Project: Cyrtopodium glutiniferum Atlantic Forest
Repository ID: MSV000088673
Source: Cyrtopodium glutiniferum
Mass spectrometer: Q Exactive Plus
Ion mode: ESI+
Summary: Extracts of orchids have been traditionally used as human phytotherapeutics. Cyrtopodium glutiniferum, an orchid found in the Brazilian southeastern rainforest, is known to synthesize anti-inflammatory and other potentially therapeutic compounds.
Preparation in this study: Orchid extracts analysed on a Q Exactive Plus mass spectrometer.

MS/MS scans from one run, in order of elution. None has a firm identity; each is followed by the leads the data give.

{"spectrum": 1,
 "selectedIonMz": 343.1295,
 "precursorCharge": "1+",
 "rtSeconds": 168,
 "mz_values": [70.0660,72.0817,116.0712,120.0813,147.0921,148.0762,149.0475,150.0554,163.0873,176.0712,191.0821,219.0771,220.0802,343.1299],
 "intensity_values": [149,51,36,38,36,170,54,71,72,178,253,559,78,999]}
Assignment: Fragments with one fitting formula: 150.0554 C8H8NO2+, 148.0762 C9H10NO+, 147.0921 C9H11N2+, 120.0813 C8H10N+, 70.0660 C4H8N+. Possible markers: 70.0660 (proline immonium). Formula candidates: C18H19N2O5+ 0.77. If right, neutral C18H18N2O5, [M+H]+.

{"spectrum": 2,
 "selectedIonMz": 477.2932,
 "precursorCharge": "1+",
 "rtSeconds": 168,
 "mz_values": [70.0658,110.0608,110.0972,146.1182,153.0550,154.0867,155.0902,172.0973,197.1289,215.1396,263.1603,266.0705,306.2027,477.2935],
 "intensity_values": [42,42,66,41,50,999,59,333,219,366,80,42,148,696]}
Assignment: Fragments with one fitting formula: 172.0973 C8H14NO3+, 154.0867 C8H12NO2+, 110.0972 C7H12N+.

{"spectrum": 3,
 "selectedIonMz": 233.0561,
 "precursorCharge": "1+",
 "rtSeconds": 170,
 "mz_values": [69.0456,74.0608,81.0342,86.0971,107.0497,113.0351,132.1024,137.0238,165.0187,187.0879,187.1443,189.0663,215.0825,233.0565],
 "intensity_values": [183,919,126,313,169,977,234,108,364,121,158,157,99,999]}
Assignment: Precursor loses CO2 to 189.0663. Main product ions: 165.0187 C8H5O4+, 113.0351 C4H5N2O2+. Ion formula probably C11H9N2O4+.

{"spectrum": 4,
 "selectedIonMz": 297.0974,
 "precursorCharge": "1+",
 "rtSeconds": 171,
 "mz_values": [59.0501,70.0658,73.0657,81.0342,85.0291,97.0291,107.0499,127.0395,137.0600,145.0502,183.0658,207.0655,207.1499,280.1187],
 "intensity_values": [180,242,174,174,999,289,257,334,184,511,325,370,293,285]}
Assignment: Fragments with one fitting formula: 145.0502 C6H9O4+, 127.0395 C6H7O3+, 107.0499 C7H7O+, 97.0291 C5H5O2+, 85.0291 C4H5O2+.

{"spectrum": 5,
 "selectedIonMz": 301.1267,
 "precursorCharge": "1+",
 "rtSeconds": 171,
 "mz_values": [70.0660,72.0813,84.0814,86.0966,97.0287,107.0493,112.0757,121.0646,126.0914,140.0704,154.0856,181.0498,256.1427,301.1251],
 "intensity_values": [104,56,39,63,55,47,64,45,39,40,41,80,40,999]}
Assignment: Precursor loses C6H12O6 to 121.0646. Fragments with one fitting formula: 107.0493 C7H7O+, 97.0287 C5H5O2+, 86.0966 C5H12N+, 72.0813 C4H10N+, 70.0660 C4H8N+. Possible markers: 86.0966 (leucine or isoleucine immonium), 70.0660 (proline immonium).

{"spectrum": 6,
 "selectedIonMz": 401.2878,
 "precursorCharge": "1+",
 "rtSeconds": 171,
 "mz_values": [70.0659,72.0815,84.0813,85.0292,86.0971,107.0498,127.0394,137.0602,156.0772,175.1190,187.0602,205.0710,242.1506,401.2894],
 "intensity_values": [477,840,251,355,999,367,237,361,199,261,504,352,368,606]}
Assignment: [M+H]+ of C18H36N6O4; a weak lead is isoleucylleucylarginine, CCC(C)C(N)C(=O)NC(CC(C)C)C(=O)NC(CCCN=C(N)N)C(=O)O or something close to it. The call may need more than this one scan.

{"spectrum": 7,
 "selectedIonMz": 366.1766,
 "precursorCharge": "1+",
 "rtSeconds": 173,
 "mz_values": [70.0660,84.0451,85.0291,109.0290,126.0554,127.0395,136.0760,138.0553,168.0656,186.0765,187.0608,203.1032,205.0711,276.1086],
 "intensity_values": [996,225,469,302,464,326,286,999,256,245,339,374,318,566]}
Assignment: Fragments: 138.0553 C7H8NO2+, 70.0660 C4H8N+. Ion formula probably C15H28NO9+.

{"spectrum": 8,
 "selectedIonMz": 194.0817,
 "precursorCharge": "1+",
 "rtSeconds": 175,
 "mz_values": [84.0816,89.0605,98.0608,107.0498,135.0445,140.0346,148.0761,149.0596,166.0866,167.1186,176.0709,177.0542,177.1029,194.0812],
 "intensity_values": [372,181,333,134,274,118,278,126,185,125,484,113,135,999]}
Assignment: Precursor loses H2O to 176.0709, CO to 166.0866, CH3NO to 149.0596, CH2O2 to 148.0761. Peaks explained: 176.0709 C10H10NO2+, 148.0761 C9H10NO+, 135.0445 C8H7O2+, 98.0608 C5H8NO+. C10H12NO3+; most likely C10H11NO3 as [M+H]+. No structure assigned.

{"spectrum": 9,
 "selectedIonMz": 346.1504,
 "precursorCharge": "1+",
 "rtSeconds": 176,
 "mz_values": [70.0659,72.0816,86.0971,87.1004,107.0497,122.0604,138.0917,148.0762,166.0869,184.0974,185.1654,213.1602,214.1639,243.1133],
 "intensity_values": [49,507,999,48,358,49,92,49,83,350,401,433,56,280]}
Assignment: Precursor loses C6H10O5 to 184.0974. Fragments with one fitting formula: 138.0917 C8H12NO+, 107.0497 C7H7O+, 86.0971 C5H12N+, 72.0816 C4H10N+. Possible markers: 86.0971 (leucine or isoleucine immonium).

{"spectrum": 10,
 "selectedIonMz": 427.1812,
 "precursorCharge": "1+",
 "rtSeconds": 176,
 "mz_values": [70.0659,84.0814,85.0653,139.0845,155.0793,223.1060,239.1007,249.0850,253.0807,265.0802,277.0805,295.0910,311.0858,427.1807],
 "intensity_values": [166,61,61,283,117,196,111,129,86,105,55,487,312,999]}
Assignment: Main product ions: 311.0858 C11H16N2NaO7+, 253.0807 C9H14N2NaO5+, 223.1060 C9H16N2NaO3+, 139.0845 C5H12N2NaO+, 84.0814 C5H10N+, 70.0659 C4H8N+. [M+Na]+ of C16H28N4O8; a weak lead is CC(=O)NCCCNC(=O)CC(O)(CC(=O)NCCCN(O)C(C)=O)C(=O)O or something close to it.
Ranked candidates for C16H28N4O8 [M+Na]+: CC(=O)NCCCNC(=O)CC(O)(CC(=O)NCCCN(O)C(C)=O)C(=O)O: 27%; not listed: 73%

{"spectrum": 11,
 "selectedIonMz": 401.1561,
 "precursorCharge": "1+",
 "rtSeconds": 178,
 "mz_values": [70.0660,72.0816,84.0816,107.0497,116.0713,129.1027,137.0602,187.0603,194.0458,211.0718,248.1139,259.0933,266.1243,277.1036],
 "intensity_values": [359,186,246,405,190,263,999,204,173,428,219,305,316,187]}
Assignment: Fragments with one fitting formula: 129.1027 C6H13N2O+, 116.0713 C5H10NO2+, 107.0497 C7H7O+, 84.0816 C5H10N+, 70.0660 C4H8N+. Possible markers: 84.0816 (lysine or pipecolate immonium), 70.0660 (proline immonium).

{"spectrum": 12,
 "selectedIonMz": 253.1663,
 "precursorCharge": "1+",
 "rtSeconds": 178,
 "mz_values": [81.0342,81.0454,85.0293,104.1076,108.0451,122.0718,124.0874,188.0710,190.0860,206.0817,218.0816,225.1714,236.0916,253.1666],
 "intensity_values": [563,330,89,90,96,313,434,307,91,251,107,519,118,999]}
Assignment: Precursor loses CO to 225.1714. Assigned ions: 225.1714 C11H21N4O+, 124.0874 C6H10N3+, 81.0342 C5H5O+. Ion formula probably C12H21N4O2+.

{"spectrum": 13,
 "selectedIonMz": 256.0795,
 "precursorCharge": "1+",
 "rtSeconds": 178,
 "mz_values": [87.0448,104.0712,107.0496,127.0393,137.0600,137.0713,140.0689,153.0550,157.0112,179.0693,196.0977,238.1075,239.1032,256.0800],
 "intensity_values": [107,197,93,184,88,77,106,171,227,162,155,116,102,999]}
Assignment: [M+Na]+ of C9H15NO6; a weak lead is CC(C)C(NC(=O)CC(O)C(=O)O)C(=O)O or something close to it. Another ion of the same compound would help confirm this.

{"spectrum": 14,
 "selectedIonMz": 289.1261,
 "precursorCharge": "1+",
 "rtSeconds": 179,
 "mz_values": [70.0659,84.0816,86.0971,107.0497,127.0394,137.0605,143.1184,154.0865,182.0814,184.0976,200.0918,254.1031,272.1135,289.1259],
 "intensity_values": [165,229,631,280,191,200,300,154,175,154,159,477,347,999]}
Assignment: Fragments with one fitting formula: 143.1184 C7H15N2O+, 137.0605 C8H9O2+, 107.0497 C7H7O+, 86.0971 C5H12N+, 84.0816 C5H10N+. Possible markers: 86.0971 (leucine or isoleucine immonium), 84.0816 (lysine or pipecolate immonium).

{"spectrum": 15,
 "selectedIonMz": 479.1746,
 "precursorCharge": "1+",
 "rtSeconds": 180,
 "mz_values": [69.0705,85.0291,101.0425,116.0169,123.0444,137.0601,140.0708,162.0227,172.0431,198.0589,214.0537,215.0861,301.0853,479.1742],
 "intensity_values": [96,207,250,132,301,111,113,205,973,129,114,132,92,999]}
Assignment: Fragments with one fitting formula: 123.0444 C7H7O2+, 85.0291 C4H5O2+, 69.0705 C5H9+. Formula candidates: C25H27N4O4S+ 0.15.

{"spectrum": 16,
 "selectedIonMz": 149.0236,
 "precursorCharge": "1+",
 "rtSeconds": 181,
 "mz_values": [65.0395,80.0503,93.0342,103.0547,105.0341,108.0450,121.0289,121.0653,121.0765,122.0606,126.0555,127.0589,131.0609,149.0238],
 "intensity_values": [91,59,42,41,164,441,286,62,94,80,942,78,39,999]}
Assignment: Precursor loses CO to 121.0289, CO2 to 105.0341. Ion formula probably C8H5O3+. Possibly formed in the source.

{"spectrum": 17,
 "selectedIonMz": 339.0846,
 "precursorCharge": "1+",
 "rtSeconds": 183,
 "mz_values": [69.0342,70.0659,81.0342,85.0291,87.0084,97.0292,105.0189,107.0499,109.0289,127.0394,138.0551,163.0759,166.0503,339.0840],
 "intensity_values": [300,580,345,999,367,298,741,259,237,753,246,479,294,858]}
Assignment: Fragments with one fitting formula: 127.0394 C6H7O3+, 105.0189 C3H5O4+, 87.0084 C3H3O3+, 85.0291 C4H5O2+, 70.0659 C4H8N+. Possible markers: 70.0659 (proline immonium).

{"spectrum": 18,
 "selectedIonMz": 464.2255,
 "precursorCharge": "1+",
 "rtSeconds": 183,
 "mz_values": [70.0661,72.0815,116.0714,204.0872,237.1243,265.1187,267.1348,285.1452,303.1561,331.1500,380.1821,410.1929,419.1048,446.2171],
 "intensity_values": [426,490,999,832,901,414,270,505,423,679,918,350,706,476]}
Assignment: Precursor loses H2O to 446.2171. Assigned ions: 285.1452 C13H21N2O5+, 237.1243 C12H17N2O3+, 204.0872 C8H14NO5+, 116.0714 C5H10NO2+. C19H34N3O10+; most likely C19H33N3O10 as [M+H]+. No structure assigned.
Ranked candidates for C19H33N3O10 [M+H]+: CC(C)C(NC(=O)C(CO)NCC(=O)C(O)C(O)C(O)CO)C(=O)N1CCCC1C(=O)O (in silico): 10%; not listed: 90%

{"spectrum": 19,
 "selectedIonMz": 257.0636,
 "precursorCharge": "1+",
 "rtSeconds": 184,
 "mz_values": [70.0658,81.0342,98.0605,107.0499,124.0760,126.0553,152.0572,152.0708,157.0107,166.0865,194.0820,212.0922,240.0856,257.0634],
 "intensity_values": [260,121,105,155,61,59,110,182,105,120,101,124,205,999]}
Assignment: Fragments with one fitting formula: 126.0553 C6H8NO2+, 107.0499 C7H7O+, 98.0605 C5H8NO+, 81.0342 C5H5O+, 70.0658 C4H8N+. Possible markers: 70.0658 (proline immonium).

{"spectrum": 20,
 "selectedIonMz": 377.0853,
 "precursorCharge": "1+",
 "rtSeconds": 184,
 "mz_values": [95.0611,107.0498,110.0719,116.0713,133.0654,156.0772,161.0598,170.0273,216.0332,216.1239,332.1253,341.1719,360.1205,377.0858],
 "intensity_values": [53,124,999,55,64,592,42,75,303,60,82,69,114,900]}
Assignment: Ion formula C13H22KO10+; adduct and structure open. Another ion of the same compound would help confirm this.

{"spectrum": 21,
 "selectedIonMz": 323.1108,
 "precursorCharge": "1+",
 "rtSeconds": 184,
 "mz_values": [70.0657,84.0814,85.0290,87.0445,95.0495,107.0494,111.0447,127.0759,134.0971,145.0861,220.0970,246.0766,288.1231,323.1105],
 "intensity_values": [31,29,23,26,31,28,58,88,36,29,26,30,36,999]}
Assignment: Fragments with one fitting formula: 134.0971 C9H12N+, 127.0759 C7H11O2+, 111.0447 C6H7O2+, 95.0495 C6H7O+, 70.0657 C4H8N+. Possible markers: 70.0657 (proline immonium).

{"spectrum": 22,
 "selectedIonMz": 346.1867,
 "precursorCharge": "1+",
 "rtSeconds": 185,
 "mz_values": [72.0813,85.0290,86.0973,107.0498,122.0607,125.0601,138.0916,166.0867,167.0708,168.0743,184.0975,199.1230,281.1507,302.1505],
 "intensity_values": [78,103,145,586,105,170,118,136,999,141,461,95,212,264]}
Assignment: Fragments: 167.0708 C9H11O3+, 107.0498 C7H7O+. Ion formula probably C16H28NO7+.

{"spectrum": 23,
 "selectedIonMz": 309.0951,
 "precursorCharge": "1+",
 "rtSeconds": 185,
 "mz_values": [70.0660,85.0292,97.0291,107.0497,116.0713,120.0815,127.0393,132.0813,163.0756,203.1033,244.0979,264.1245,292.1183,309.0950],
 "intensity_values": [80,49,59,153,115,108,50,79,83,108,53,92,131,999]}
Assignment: Fragments with one fitting formula: 132.0813 C9H10N+, 120.0815 C8H10N+, 116.0713 C5H10NO2+, 107.0497 C7H7O+, 70.0660 C4H8N+. Possible markers: 120.0815 (phenylalanine immonium), 70.0660 (proline immonium).

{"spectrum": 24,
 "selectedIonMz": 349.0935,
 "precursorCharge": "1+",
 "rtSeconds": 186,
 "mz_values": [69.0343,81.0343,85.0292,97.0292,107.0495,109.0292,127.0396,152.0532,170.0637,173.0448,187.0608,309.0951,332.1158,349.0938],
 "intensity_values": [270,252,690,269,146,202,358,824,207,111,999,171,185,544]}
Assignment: Fragments with one fitting formula: 127.0396 C6H7O3+, 97.0292 C5H5O2+, 85.0292 C4H5O2+, 81.0343 C5H5O+, 69.0343 C4H5O+.

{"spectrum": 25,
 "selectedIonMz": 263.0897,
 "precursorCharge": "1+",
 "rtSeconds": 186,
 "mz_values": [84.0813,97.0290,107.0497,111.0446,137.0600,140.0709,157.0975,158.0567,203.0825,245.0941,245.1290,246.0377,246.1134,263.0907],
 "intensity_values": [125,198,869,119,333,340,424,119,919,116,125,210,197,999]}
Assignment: Fragments with one fitting formula: 157.0975 C7H13N2O2+, 140.0709 C7H10NO2+, 107.0497 C7H7O+, 97.0290 C5H5O2+, 84.0813 C5H10N+.

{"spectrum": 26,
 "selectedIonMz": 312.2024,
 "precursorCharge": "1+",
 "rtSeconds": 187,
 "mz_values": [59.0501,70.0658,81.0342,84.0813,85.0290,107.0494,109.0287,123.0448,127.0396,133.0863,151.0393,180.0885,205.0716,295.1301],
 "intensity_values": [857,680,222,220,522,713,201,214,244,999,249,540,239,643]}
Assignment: Fragments with one fitting formula: 133.0863 C6H13O3+, 107.0494 C7H7O+, 85.0290 C4H5O2+, 81.0342 C5H5O+, 70.0658 C4H8N+. Possible markers: 133.0863 (polyethylene glycol unit), 70.0658 (proline immonium).

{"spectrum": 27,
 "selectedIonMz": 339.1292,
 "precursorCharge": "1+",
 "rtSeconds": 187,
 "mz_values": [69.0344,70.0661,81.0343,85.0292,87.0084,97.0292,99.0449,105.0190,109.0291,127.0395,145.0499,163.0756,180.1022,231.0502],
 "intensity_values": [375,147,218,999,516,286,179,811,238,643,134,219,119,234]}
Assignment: Fragments with one fitting formula: 127.0395 C6H7O3+, 105.0190 C3H5O4+, 87.0084 C3H3O3+, 85.0292 C4H5O2+, 69.0344 C4H5O+.

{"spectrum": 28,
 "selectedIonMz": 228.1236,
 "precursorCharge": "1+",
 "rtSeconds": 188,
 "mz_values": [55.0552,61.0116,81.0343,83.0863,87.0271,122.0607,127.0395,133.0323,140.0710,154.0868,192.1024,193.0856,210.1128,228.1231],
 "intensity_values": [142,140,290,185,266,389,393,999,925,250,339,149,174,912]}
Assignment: Precursor loses H2O to 210.1128, 2 H2O to 192.1024. Fragments: 140.0710 C7H10NO2+, 127.0395 C6H7O3+, 122.0607 C7H8NO+. Ion formula probably C11H18NO4+.

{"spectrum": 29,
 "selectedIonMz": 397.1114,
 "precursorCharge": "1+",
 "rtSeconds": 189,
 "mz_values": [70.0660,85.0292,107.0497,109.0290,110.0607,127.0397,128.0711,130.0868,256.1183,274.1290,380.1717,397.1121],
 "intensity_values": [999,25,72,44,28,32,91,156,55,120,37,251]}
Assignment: Fragments with one fitting formula: 130.0868 C6H12NO2+, 128.0711 C6H10NO2+, 107.0497 C7H7O+, 70.0660 C4H8N+. Possible markers: 70.0660 (proline immonium).
